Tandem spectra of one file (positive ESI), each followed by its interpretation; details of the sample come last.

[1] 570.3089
1. ion at 490.3524, 999 "C29H48NO5+ loss of SO3"
2. ion at 430.3314, 919 "C27H44NO3+"
3. ion at 273.2204, 408 "C19H29O+"
4. ion at 161.1324, 394 "C12H17+"
5. ion at 412.3201, 266 "C27H42NO2+"
6. ion at 255.2103, 225 "C19H27+"
7. ion at 383.2962, 204
8. ion at 510.2857, 203
9. ion at 570.3080, 126 "C29H48NO8S+ precursor"
10. ion at 121.0648, 111 "C8H9O+"
11. ion at 119.0853, 107 "C9H11+"
12. ion at 70.0654, 107 "C4H8N+"
13. ion at 472.3398, 106
14. ion at 159.1167, 97 "C12H15+"
15. ion at 145.1012, 83 "C11H13+"
16. ion at 105.0701, 83 "C8H9+"
17. ion at 100.0757, 79 "C5H10NO+"
18. ion at 178.1234, 71 "C11H16NO+"
Identity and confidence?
Ion C29H48NO8S+, likely [M+H]+ of C29H47NO8S; structure open. Estimated probability 0.90. tR 2.8 min.

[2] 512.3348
1. ion at 104.1070, 999 "C5H14NO+"
2. ion at 184.0734, 906 "C5H15NO4P+"
3. ion at 512.3350, 432 "C24H51NO8P+ precursor"
4. ion at 86.0965, 305 "C5H12N+"
5. ion at 124.9999, 143 "C2H6O4P+"
6. ion at 494.3197, 58
Identity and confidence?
A weak lead: LPC 16:0;O, C24H50NO8P, [M+H]+. Estimated probability 0.98. tR 3.5 min.

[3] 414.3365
1. ion at 414.3386, 999 "C27H44NO2+ precursor"
2. ion at 112.0757, 438 "C6H10NO+"
3. ion at 84.0809, 140 "C5H10N+"
4. ion at 147.1167, 68 "C11H15+"
5. ion at 339.2667, 67
6. ion at 76.0396, 63 "C2H6NO2+"
7. ion at 255.2106, 62 "C19H27+"
8. ion at 161.1326, 60 "C12H17+"
9. ion at 107.0856, 49 "C8H11+"
10. ion at 133.1010, 49 "C10H13+"
11. ion at 159.1167, 45 "C12H15+"
12. ion at 81.0700, 42 "C6H9+"
13. ion at 321.2562, 42
14. ion at 95.0855, 40 "C7H11+"
15. ion at 135.1164, 40 "C10H15+"
16. ion at 145.1011, 39 "C11H13+"
17. ion at 105.0699, 38 "C8H9+"
18. ion at 119.0855, 37 "C9H11+"
Identity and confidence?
Ion C27H44NO2+, likely [M+H]+ of C27H43NO2; structure open. Estimated probability 0.78. tR 2.9 min.
Possible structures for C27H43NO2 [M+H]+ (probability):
0.11 CC1C=CC2(NC1)OC1CC3C4CCC5CC(O)CCC5(C)C4CCC3(C)C1C2C (in silico)
0.06 CC1CNC2=C(C1)OC1CC3C4CCC5CC(O)CCC5(C)C4CCC3(C)C1C2C
0.05 CC1CN=C(C(C)C2CCC3C4CCC5CC(O)CCC5(C)C4CCC23C)C(=O)C1
0.78 something else

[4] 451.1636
1. ion at 86.0602, 999 "C4H8NO+"
2. ion at 419.1366, 206 "C21H24ClN2O5+ loss of CH4O"
3. ion at 334.0844, 187 "C17H17ClNO4+"
4. ion at 260.0473, 93 "C14H11ClNO2+"
5. ion at 176.0343, 69 "C9H6NO3+"
6. ion at 288.0424, 60 "C15H11ClNO3+"
What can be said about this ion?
Ion C22H28ClN2O6+, likely [M+H]+ of C22H27ClN2O6; structure open. Estimated probability 0.99. tR 3.7 min.
Possible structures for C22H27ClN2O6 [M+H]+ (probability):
0.22 CCOC(=O)C1=C(COCCNC(C)=O)N=C(C)C(C(=O)OC)C1c1ccccc1Cl (in silico)
0.78 something else

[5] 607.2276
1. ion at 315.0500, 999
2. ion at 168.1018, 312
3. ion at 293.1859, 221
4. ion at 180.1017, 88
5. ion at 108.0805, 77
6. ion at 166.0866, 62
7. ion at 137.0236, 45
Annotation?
Small ions: 166.0866 C9H12NO2+, 108.0805 C7H10N+. tR 2.8 min.

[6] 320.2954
1. ion at 320.2949, 999 "C21H38NO+ precursor"
2. ion at 91.0543, 689 "C7H7+"
3. ion at 228.2325, 255 "C14H30NO+ loss of C7H8"
What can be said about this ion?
Ion C21H38NO+, likely [M]+ of C21H38NO; structure open. Likely class: Benzene and substituted derivatives. Estimated probability 0.91. tR 3.0 min.
Possible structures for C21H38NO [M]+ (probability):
0.30 benzyl-(12-hydroxydodecyl)-dimethylazanium, C[N+](C)(CCCCCCCCCCCCO)Cc1ccccc1
0.12 benzyl-(2-hydroxydodecyl)-dimethylazanium, CCCCCCCCCCC(O)C[N+](C)(C)Cc1ccccc1
0.10 benzyl-(11-hydroxydodecyl)-dimethylazanium, CC(O)CCCCCCCCCC[N+](C)(C)Cc1ccccc1
0.48 something else

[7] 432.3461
1. ion at 432.3474, 999 "C27H46NO3+ precursor"
2. ion at 414.3436, 945
3. ion at 273.2214, 488 "C19H29O+"
4. ion at 161.1324, 337 "C12H17+"
5. ion at 255.2102, 323 "C19H27+"
6. ion at 414.2989, 256
7. ion at 147.1170, 216 "C11H15+"
8. ion at 339.2679, 209 "C24H35O+ loss of C3H11NO2"
9. ion at 107.0858, 200 "C8H11+"
10. ion at 159.1170, 166 "C12H15+"
11. ion at 76.0395, 166 "C2H6NO2+"
12. ion at 321.2576, 162 "C24H33+"
13. ion at 135.1175, 161 "C10H15+"
14. ion at 95.0856, 125 "C7H11+"
15. ion at 121.1014, 117 "C9H13+"
16. ion at 173.1327, 116 "C13H17+"
17. ion at 145.1013, 115 "C11H13+"
18. ion at 133.1011, 105 "C10H13+"
Annotation?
Ion C27H46NO3+, likely [M+H]+ of C27H45NO3; structure open. Likely class: Steroids and steroid derivatives. Estimated probability 0.93. tR 2.8 min.
Possible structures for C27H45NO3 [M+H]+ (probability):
0.10 CC1CNC2(OC3CC4C5CCC6CC(O)CCC6(C)C5CCC4(C)C3C2C)C(O)C1
0.90 something else

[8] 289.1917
1. ion at 289.1909, 999 "C17H25N2O2+ precursor"
2. ion at 257.1651, 792 "C16H21N2O+ loss of CH4O"
3. ion at 258.1729, 555 "C16H22N2O+•"
4. ion at 228.1259, 449 "C14H16N2O+•"
5. ion at 243.1496, 276 "C15H19N2O+ loss of C2H6O"
6. ion at 213.1023, 180
7. ion at 199.0865, 137
8. ion at 229.1339, 89 "C14H17N2O+ loss of C3H8O"
9. ion at 259.1439, 72 "C15H19N2O2+ loss of C2H6"
10. ion at 90.9768, 54
11. ion at 227.1174, 44 "C14H15N2O+ loss of C3H10O"
12. ion at 242.1412, 43
13. ion at 122.0964, 34 "C8H12N+"
Best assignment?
Ion formula probably C17H25N2O2+. Estimated probability 0.79. tR 3.4 min.

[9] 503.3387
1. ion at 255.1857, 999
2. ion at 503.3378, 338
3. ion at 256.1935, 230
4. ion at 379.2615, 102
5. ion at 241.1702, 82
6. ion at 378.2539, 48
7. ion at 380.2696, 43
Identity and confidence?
Ranked ion formulas (unconfirmed): C31H43N4O2+ (100% of fragment height). tR 3.3 min.

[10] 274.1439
1. ion at 88.0758, 999 "C4H10NO+"
2. ion at 189.0546, 868 "C11H9O3+ loss of C5H11N"
3. ion at 274.1437, 818 "C16H20NO3+ precursor"
4. ion at 121.0284, 778 "C7H5O2+"
5. ion at 229.1257, 667
6. ion at 169.1044, 625
7. ion at 106.0864, 594 "C4H12NO2+"
8. ion at 256.2635, 562
9. ion at 257.1571, 515
10. ion at 70.0654, 480 "C4H8N+"
11. ion at 95.0856, 470 "C7H11+"
12. ion at 81.0700, 420 "C6H9+"
13. ion at 102.0914, 306 "C5H12NO+"
14. ion at 145.0316, 274
15. ion at 167.0339, 270
16. ion at 211.1143, 232
17. ion at 123.0440, 220 "C7H7O2+"
18. ion at 161.1326, 210 "C12H17+"
What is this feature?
Tentatively O=C(C=CC=Cc1ccc(O)c(O)c1)N1CCCCC1 (C16H19NO3, [M+H]+). Estimated probability 0.62. tR 2.9 min.
Possible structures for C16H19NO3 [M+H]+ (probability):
0.62 O=C(C=CC=Cc1ccc(O)c(O)c1)N1CCCCC1
0.38 something else

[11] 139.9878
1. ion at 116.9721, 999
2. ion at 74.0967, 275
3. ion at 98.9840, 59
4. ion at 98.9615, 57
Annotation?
Likely inorganic or metal-containing ion. Estimated probability 0.80. tR 3.6 min.

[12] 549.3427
1. ion at 549.3414, 999 "C32H45N4O4+ precursor"
2. ion at 300.1835, 593 "C18H24N2O2+•"
3. ion at 299.1753, 281 "C18H23N2O2+"
4. ion at 424.2590, 243 "C25H34N3O3+"
5. ion at 257.1650, 200 "C16H21N2O+"
6. ion at 285.1593, 132 "C17H21N2O2+"
7. ion at 187.1227, 125 "C12H15N2+"
8. ion at 227.1546, 69 "C15H19N2+"
9. ion at 241.1702, 69 "C16H21N2+"
10. ion at 83.0854, 59 "C6H11+"
11. ion at 126.0908, 53 "C7H12NO+"
12. ion at 425.2648, 50
13. ion at 226.1448, 44 "C12H20NO3+"
14. ion at 245.1640, 40 "C15H21N2O+"
15. ion at 180.1009, 40
16. ion at 271.1427, 30
17. ion at 211.1228, 28 "C14H15N2+"
18. ion at 229.1705, 24 "C15H21N2+"
What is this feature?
Ion formula probably C32H45N4O4+. Estimated probability 0.58. tR 3.2 min.

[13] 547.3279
1. ion at 255.1494, 999 "C16H19N2O+"
2. ion at 422.2440, 863 "C25H32N3O3+"
3. ion at 547.3269, 432 "C32H43N4O4+ precursor"
4. ion at 271.1442, 72 "C16H19N2O2+"
5. ion at 362.2228, 49 "C23H28N3O+"
6. ion at 83.0857, 43 "C6H11+"
7. ion at 334.1916, 43 "C21H24N3O+"
What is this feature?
Ion C32H43N4O4+, likely [M+H]+ of C32H42N4O4; structure open. Estimated probability 0.76. tR 3.3 min.

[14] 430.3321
1. ion at 430.3332, 999 "C27H44NO3+ precursor"
2. ion at 412.3230, 617
3. ion at 140.1071, 262 "C8H14NO+"
4. ion at 161.1327, 259 "C12H17+"
5. ion at 162.1279, 220 "C11H16N+"
6. ion at 273.2216, 186 "C19H29O+"
7. ion at 271.2058, 143 "C19H27O+"
8. ion at 255.2114, 95 "C19H27+"
9. ion at 180.1023, 81 "C10H14NO2+"
10. ion at 394.3125, 61
11. ion at 159.1173, 59 "C12H15+"
12. ion at 95.0856, 43 "C7H11+"
13. ion at 119.0857, 42 "C9H11+"
14. ion at 145.1016, 40 "C11H13+"
15. ion at 209.1329, 37 "C16H17+"
16. ion at 107.0860, 36 "C8H11+"
17. ion at 93.0700, 34 "C7H9+"
18. ion at 337.2526, 34 "C24H33O+ loss of C3H11NO2"
Best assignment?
Ion C27H44NO3+, likely [M+H]+ of C27H43NO3; structure open. Estimated probability 0.92. tR 3.0 min.

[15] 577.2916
1. ion at 86.0966, 999 "C5H12N+"
2. ion at 474.1922, 308 "C28H28NO6+"
3. ion at 136.0395, 245 "C7H6NO2+"
4. ion at 370.1654, 226 "C21H24NO5+"
5. ion at 112.0758, 175 "C6H10NO+"
6. ion at 192.1021, 139 "C11H14NO2+"
7. ion at 492.2026, 134 "C28H30NO7+ loss of C5H11N"
8. ion at 239.0696, 127 "C15H11O3+"
9. ion at 361.1073, 117 "C22H17O5+"
10. ion at 213.0906, 108 "C14H13O2+"
11. ion at 135.0446, 108 "C8H7O2+"
12. ion at 352.1549, 99 "C21H22NO4+"
13. ion at 211.0755, 91 "C14H11O2+"
14. ion at 166.0867, 86 "C9H12NO2+"
15. ion at 213.0546, 85 "C13H9O3+"
16. ion at 210.1129, 75 "C11H16NO3+"
17. ion at 225.0548, 63 "C14H9O3+"
18. ion at 84.0811, 59 "C5H10N+"
Identity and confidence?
Ion C33H41N2O7+, likely [M+H]+ of C33H40N2O7; structure open. Estimated probability 0.75. tR 3.0 min.

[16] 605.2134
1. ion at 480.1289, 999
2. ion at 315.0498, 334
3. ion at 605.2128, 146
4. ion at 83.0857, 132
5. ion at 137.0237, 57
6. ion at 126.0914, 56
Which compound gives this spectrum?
Small ions: 126.0914 C7H12NO+, 83.0857 C6H11+. tR 3.2 min.

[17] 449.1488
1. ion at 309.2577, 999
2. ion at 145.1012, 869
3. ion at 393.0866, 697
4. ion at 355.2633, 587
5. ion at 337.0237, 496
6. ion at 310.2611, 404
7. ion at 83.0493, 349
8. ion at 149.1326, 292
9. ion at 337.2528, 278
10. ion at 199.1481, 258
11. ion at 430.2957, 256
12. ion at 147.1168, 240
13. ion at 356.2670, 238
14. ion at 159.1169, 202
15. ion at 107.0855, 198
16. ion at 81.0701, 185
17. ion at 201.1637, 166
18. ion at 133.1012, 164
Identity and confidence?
Precursor loses C4H8 to 393.0866. Small ions: 159.1169 C12H15+, 149.1326 C11H17+, 147.1168 C11H15+, 145.1012 C11H13+, 133.1012 C10H13+, 107.0855 C8H11+, 83.0493 C5H7O+, 81.0701 C6H9+. tR 3.2 min.

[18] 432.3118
1. ion at 414.3429, 999
2. ion at 273.2210, 415 "C19H29O+"
3. ion at 161.1324, 300 "C12H17+"
4. ion at 255.2109, 248 "C19H27+"
5. ion at 414.2933, 237
6. ion at 339.2670, 164
7. ion at 159.1171, 152 "C12H15+"
8. ion at 76.0396, 149 "C2H6NO2+"
9. ion at 133.1010, 146 "C10H13+"
10. ion at 84.0807, 136 "C5H10N+"
11. ion at 147.1171, 133 "C11H15+"
12. ion at 95.0856, 128 "C7H11+"
13. ion at 107.0855, 127 "C8H11+"
14. ion at 321.2571, 109 "C24H33+"
15. ion at 121.1010, 104 "C9H13+"
16. ion at 93.0699, 96 "C7H9+"
17. ion at 119.0855, 92 "C9H11+"
18. ion at 201.1634, 91 "C15H21+"
Identity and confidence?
Ion formula probably C26H42NO4+. This ion alone may not settle the call. Estimated probability 0.80. tR 2.9 min.

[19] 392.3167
1. ion at 374.3062, 999 "C24H40NO2+ loss of H2O"
2. ion at 357.2788, 875 "C24H37O2+ loss of H2O + NH3"
3. ion at 392.3180, 297 "C24H42NO3+ precursor"
4. ion at 149.0232, 286 "C8H5O3+"
5. ion at 81.0702, 270 "C6H9+"
6. ion at 107.0855, 228 "C8H11+"
7. ion at 147.1170, 223 "C11H15+"
8. ion at 149.1324, 198 "C11H17+"
9. ion at 247.1698, 164 "C16H23O2+"
10. ion at 95.0857, 162 "C7H11+"
11. ion at 109.1012, 156 "C8H13+"
12. ion at 135.1168, 141 "C10H15+"
13. ion at 93.0700, 141 "C7H9+"
14. ion at 83.0858, 139 "C6H11+"
15. ion at 119.0854, 137 "C9H11+"
16. ion at 161.1327, 136 "C12H17+"
17. ion at 215.1798, 130 "C16H23+"
18. ion at 175.1480, 127 "C13H19+"
What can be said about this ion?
[M+H]+ of C24H41NO3; a weak lead is CC(CCC(=O)O)C1CCC2C3C(O)CC4CC(N)CCC4(C)C3CCC12C or something close to it. Estimated probability 0.51. tR 3.0 min.
Possible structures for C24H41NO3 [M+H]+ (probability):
0.07 CC(CCC(=O)O)C1CCC2C3C(O)CC4CC(N)CCC4(C)C3CCC12C
0.07 CC(CCC(=O)O)C1CCC2C3CCC4CC(N)CCC4(C)C3CC(O)C12C
0.86 something else

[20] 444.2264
1. ion at 444.2257, 999 "C25H31N3NaO3+ precursor"
2. ion at 202.0838, 522 "C10H13NNaO2+"
3. ion at 315.1680, 278 "C16H24N2NaO3+"
4. ion at 149.0961, 255 "C10H13O+"
5. ion at 148.0734, 170 "C7H11NNaO+"
6. ion at 327.1671, 151 "C17H24N2NaO3+"
7. ion at 130.0653, 122 "C9H8N+"
8. ion at 137.0710, 86 "C7H9N2O+"
9. ion at 264.1238, 85 "C15H17N2NaO+•"
10. ion at 150.0997, 56
11. ion at 427.2299, 47
12. ion at 189.1285, 35
13. ion at 81.0699, 34 "C6H9+"
14. ion at 95.0857, 33 "C7H11+"
15. ion at 99.0552, 33 "C4H7N2O+"
16. ion at 184.0734, 29 "C10H11NNaO+"
17. ion at 319.1429, 29 "C18H20N2NaO2+"
18. ion at 138.0744, 28
What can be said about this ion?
Ion formula probably C25H31N3NaO3+. This scan alone may not settle the call. Estimated probability 0.85. tR 3.3 min.

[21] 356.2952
1. ion at 310.2612, 999
2. ion at 339.2680, 616 "C24H35O+ loss of NH3"
3. ion at 107.0856, 541 "C8H11+"
4. ion at 356.2990, 536 "C24H38NO+ precursor"
5. ion at 338.2555, 489
6. ion at 135.1169, 452 "C10H15+"
7. ion at 93.0699, 451 "C7H9+"
8. ion at 145.1012, 435 "C11H13+"
9. ion at 81.0701, 433 "C6H9+"
10. ion at 109.1011, 430 "C8H13+"
11. ion at 147.1166, 430 "C11H15+"
12. ion at 121.1010, 408 "C9H13+"
13. ion at 95.0855, 390 "C7H11+"
14. ion at 133.1011, 380 "C10H13+"
15. ion at 215.1794, 359 "C16H23+"
16. ion at 321.2577, 339 "C24H33+ loss of H2O + NH3"
17. ion at 146.1044, 337
18. ion at 105.0698, 328 "C8H9+"
What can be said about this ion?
Ion formula probably C24H38NO+. Estimated probability 0.68. tR 3.7 min.
Possible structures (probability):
0.25 CC(CCC(N)=O)C1CCC2C3CCC4CC(O)CCC4(C)C3CC(O)C12C as [M+H-2H2O]+
0.03 CC(CCC(N)=O)C1CCC2C3CC=C4CC(O)CCC4(C)C3CCC12C as [M+H-H2O]+
0.72 something else

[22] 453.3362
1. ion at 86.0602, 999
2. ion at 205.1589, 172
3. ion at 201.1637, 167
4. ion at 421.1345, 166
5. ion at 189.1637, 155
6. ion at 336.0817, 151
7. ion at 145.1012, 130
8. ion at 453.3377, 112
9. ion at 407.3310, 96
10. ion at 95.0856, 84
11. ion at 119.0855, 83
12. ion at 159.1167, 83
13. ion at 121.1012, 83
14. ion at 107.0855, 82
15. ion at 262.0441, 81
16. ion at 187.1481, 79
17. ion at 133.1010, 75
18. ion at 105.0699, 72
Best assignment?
Composition C30H45O3+; not identified further. Some main peaks are unassigned, so the spectrum may be mixed. tR 3.6 min.

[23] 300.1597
1. ion at 112.0757, 999 "C6H10NO+"
2. ion at 169.0649, 627 "C12H9O+"
3. ion at 215.0704, 493 "C13H11O3+ loss of C5H11N"
4. ion at 300.1600, 322 "C18H22NO3+ precursor"
5. ion at 141.0698, 278 "C11H9+"
6. ion at 86.0965, 175 "C5H12N+"
7. ion at 163.1488, 172 "C12H19+"
8. ion at 197.0593, 164 "C13H9O2+"
9. ion at 187.0751, 158 "C12H11O2+"
10. ion at 164.1066, 130 "C10H14NO+"
11. ion at 81.0701, 121 "C6H9+"
12. ion at 93.0698, 111 "C7H9+"
13. ion at 131.0492, 102 "C9H7O+"
14. ion at 121.1013, 101 "C9H13+"
15. ion at 149.0599, 99 "C9H9O2+"
16. ion at 107.0855, 96 "C8H11+"
17. ion at 84.0810, 88 "C5H10N+"
18. ion at 95.0854, 83 "C7H11+"
What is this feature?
Tentatively O=C(C=CC=CC=Cc1ccc(O)c(O)c1)N1CCCCC1 (C18H21NO3, [M+H]+). Estimated probability 0.52. tR 3.3 min.
Possible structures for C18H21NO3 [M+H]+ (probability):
0.52 O=C(C=CC=CC=Cc1ccc(O)c(O)c1)N1CCCCC1
0.48 something else

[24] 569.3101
1. ion at 569.3099, 999 "C32H42N4NaO4+ precursor"
2. ion at 400.2363, 159 "C24H31N3NaO+"
3. ion at 444.2278, 107 "C27H30N3O3+"
4. ion at 267.1467, 105 "C15H20N2NaO+"
5. ion at 165.0911, 64 "C10H13O2+"
6. ion at 81.0700, 55 "C6H9+"
7. ion at 533.3865, 45
8. ion at 525.3183, 32 "C31H42N4NaO2+ loss of CO2"
9. ion at 148.0729, 30 "C7H11NNaO+"
10. ion at 255.1495, 30 "C16H19N2O+"
11. ion at 95.0855, 29 "C7H11+"
12. ion at 109.1009, 29 "C8H13+"
13. ion at 357.2792, 26 "C24H37O2+"
14. ion at 279.1455, 26 "C13H19N4O3+"
15. ion at 163.0755, 26 "C10H11O2+"
16. ion at 147.1169, 23 "C11H15+"
What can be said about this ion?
Ion C32H42N4NaO4+, likely [M+Na]+ of C32H42N4O4; structure open. This ion alone may not settle the call. Estimated probability 0.71. tR 3.3 min.

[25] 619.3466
1. ion at 315.1679, 999 "C16H24N2NaO3+"
2. ion at 202.0838, 681 "C10H13NNaO2+"
3. ion at 327.1678, 240 "C17H24N2NaO3+"
4. ion at 148.0732, 203 "C7H11NNaO+"
5. ion at 619.3463, 167 "C33H48N4NaO6+ precursor"
Annotation?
[M+Na]+ of C33H48N4O6; a weak lead is Stercobilinogen, CCC1C(=O)NC(Cc2[nH]c(Cc3[nH]c(CC4NC(=O)C(C)C4CC)c(C)c3CCC(=O)O)c(CCC(=O)O)c2C)C1C or something close to it. Estimated probability 0.52. tR 3.6 min.
Possible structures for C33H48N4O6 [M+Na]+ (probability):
0.45 Stercobilinogen, CCC1C(=O)NC(Cc2[nH]c(Cc3[nH]c(CC4NC(=O)C(C)C4CC)c(C)c3CCC(=O)O)c(CCC(=O)O)c2C)C1C
0.55 something else

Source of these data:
Organisms in the study include: Homo sapiens, Solanum lycopersicum
Instrument: Q Exactive
Extract: 70/30 methanol/water, SPE
Method: C18-RTshift chromatography, positive mode, Q Exactive
Material: mixture of extracts
Group: mixture percent fecal 1_fecal 2_tomato_serum: 0_25_0_75
Data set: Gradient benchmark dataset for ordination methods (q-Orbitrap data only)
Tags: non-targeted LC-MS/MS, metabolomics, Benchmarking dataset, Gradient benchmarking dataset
